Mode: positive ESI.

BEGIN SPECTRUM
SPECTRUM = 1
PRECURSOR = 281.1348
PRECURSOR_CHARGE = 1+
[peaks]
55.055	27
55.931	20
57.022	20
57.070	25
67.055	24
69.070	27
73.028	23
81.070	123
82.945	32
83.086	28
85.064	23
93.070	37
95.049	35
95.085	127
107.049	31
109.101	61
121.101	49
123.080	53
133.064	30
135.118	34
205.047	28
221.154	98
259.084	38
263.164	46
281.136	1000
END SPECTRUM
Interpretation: Low-mass fragments fit 135.118 C10H15+, 109.101 C8H13+, 95.085 C7H11+, 93.070 C7H9+, 83.086 C6H11+, 81.070 C6H9+, 73.028 C3H5O2+, 69.070 C5H9+, 67.055 C5H7+, 57.070 C4H9+, 55.055 C4H7+. Retention 3.6 min.

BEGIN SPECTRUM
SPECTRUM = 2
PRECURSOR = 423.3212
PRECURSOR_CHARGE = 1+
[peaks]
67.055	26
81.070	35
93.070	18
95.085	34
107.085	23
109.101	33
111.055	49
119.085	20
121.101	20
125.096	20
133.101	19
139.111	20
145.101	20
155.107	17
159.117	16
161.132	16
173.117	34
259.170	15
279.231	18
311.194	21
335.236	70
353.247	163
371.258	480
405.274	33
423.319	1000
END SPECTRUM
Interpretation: Best ion formula, uncertain: C24H43N2O4+. Another ion of the same compound would help confirm this. Retention 3.6 min.

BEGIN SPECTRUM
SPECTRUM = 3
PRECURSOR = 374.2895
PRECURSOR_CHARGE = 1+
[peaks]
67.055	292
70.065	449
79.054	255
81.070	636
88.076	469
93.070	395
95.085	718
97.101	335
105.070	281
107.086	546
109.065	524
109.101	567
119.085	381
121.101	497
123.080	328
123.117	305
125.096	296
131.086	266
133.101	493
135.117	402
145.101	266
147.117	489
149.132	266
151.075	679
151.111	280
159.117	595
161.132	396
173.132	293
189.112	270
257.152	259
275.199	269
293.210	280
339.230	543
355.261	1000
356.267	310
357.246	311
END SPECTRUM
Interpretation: Best ion formula, uncertain: C20H40NO5+. Retention 3.6 min.
Peak formulas, by exact mass: m/z 293.210 C18H29O3+ (C2H11NO2 lost); m/z 275.199 C18H27O2+ (C2H13NO3 lost); m/z 189.112 C9H17O4+; m/z 173.132 C13H17+; m/z 161.132 C12H17+; m/z 159.117 C12H15+; m/z 151.111 C10H15O+; m/z 151.075 C9H11O2+; m/z 149.132 C11H17+; m/z 147.117 C11H15+; m/z 145.101 C11H13+; m/z 135.117 C10H15+; m/z 133.101 C10H13+; m/z 131.086 C10H11+; m/z 125.096 C8H13O+; m/z 123.117 C9H15+; m/z 123.080 C8H11O+; m/z 119.085 C9H11+; m/z 109.101 C8H13+; m/z 109.065 C7H9O+; m/z 107.086 C8H11+; m/z 105.070 C8H9+; m/z 97.101 C7H13+; m/z 95.085 C7H11+; m/z 93.070 C7H9+; m/z 81.070 C6H9+; m/z 79.054 C6H7+; m/z 67.055 C5H7+

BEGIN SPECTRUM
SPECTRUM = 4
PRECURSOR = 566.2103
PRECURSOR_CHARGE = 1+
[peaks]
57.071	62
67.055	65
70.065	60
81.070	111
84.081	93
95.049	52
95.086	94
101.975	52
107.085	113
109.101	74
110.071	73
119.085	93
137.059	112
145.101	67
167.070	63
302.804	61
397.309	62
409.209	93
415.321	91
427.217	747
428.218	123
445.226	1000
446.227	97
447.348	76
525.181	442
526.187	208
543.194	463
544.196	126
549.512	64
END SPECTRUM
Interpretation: Low-mass fragments fit 145.101 C11H13+, 109.101 C8H13+, 107.085 C8H11+, 95.086 C7H11+, 84.081 C5H10N+, 81.070 C6H9+, 70.065 C4H8N+, 67.055 C5H7+, 57.071 C4H9+. Retention 3.6 min.

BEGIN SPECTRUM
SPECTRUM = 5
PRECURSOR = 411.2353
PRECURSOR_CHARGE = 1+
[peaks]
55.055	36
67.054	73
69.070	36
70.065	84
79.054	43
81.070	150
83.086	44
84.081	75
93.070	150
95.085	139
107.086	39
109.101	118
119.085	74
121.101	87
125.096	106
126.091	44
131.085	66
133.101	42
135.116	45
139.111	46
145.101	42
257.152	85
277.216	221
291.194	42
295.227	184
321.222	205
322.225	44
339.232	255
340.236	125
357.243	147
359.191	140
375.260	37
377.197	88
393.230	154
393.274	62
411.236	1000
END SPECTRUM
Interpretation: Mass differences fit HCl to 375.260. Low-mass fragments fit 145.101 C11H13+, 135.116 C10H15+, 133.101 C10H13+, 131.085 C10H11+, 119.085 C9H11+, 109.101 C8H13+, 107.086 C8H11+, 95.085 C7H11+, 93.070 C7H9+, 84.081 C5H10N+, 83.086 C6H11+, 81.070 C6H9+, 79.054 C6H7+, 70.065 C4H8N+, 69.070 C5H9+, 67.054 C5H7+, 55.055 C4H7+. Commonly read as 84.081 (lysine or pipecolate immonium), 70.065 (proline immonium), though other structures fit. Retention 3.6 min.

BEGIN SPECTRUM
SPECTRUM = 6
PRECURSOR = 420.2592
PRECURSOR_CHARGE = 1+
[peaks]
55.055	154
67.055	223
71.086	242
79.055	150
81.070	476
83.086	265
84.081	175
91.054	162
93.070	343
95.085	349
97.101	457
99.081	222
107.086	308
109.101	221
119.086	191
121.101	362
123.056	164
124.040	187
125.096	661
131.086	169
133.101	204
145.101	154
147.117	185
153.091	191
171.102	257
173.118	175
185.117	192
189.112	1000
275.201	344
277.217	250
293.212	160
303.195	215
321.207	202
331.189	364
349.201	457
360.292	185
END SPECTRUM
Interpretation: Best ion formula, uncertain: C20H38NO8+. Retention 3.6 min.
Peak formulas, by exact mass: m/z 349.201 C20H29O5+ (H9NO3 lost); m/z 331.189 C20H27O4+ (H11NO4 lost); m/z 321.207 C19H29O4+ (CH9NO4 lost); m/z 303.195 C19H27O3+; m/z 293.212 C18H29O3+; m/z 277.217 C18H29O2+; m/z 275.201 C18H27O2+; m/z 189.112 C9H17O4+; m/z 185.117 C10H17O3+; m/z 173.118 C9H17O3+; m/z 171.102 C9H15O3+; m/z 153.091 C9H13O2+; m/z 147.117 C11H15+; m/z 145.101 C11H13+; m/z 133.101 C10H13+; m/z 131.086 C10H11+; m/z 125.096 C8H13O+; m/z 119.086 C9H11+; m/z 109.101 C8H13+; m/z 107.086 C8H11+; m/z 99.081 C6H11O+; m/z 97.101 C7H13+; m/z 95.085 C7H11+; m/z 93.070 C7H9+; m/z 91.054 C7H7+; m/z 83.086 C6H11+; m/z 81.070 C6H9+; m/z 79.055 C6H7+; m/z 71.086 C5H11+; m/z 67.055 C5H7+; m/z 55.055 C4H7+

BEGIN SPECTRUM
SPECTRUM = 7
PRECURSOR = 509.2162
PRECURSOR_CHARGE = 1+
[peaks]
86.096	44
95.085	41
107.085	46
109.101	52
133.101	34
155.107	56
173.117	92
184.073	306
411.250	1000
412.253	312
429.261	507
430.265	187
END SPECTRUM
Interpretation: Mass differences fit SO3 to 429.261. Low-mass fragments fit 109.101 C8H13+. Retention 3.6 min.

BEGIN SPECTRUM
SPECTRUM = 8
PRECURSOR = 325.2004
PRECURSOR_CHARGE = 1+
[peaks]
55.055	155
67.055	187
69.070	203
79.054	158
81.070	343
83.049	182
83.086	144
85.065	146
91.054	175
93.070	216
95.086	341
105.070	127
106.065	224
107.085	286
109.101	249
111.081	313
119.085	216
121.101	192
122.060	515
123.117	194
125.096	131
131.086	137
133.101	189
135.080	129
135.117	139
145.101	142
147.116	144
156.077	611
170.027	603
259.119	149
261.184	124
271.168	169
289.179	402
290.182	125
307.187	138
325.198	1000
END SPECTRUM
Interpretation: Best ion formula, uncertain: C18H29O5+. A better scan would help confirm this. Retention 3.6 min.
Peak formulas, by exact mass: m/z 325.198 precursor; m/z 289.179 C18H25O3+ (2 H2O lost); m/z 271.168 C18H23O2+ (3 H2O lost); m/z 261.184 C17H25O2+ (CH2O2 + H2O lost); m/z 147.116 C11H15+; m/z 145.101 C11H13+; m/z 135.117 C10H15+; m/z 135.080 C9H11O+; m/z 133.101 C10H13+; m/z 131.086 C10H11+; m/z 125.096 C8H13O+; m/z 123.117 C9H15+; m/z 119.085 C9H11+; m/z 111.081 C7H11O+; m/z 109.101 C8H13+; m/z 107.085 C8H11+; m/z 105.070 C8H9+; m/z 95.086 C7H11+; m/z 93.070 C7H9+; m/z 91.054 C7H7+; m/z 85.065 C5H9O+; m/z 83.086 C6H11+; m/z 83.049 C5H7O+; m/z 81.070 C6H9+; m/z 79.054 C6H7+; m/z 69.070 C5H9+; m/z 67.055 C5H7+; m/z 55.055 C4H7+

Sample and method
Sample origin: Mus musculus
Mass spectrometer: Q Exactive
Study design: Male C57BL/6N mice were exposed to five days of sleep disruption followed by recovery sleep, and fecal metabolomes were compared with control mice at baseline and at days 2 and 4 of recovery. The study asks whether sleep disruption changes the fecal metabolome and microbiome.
Material: feces
Strain: C57BL/6N
Method: C18 UHPLC, Q Exactive, positive mode
Project: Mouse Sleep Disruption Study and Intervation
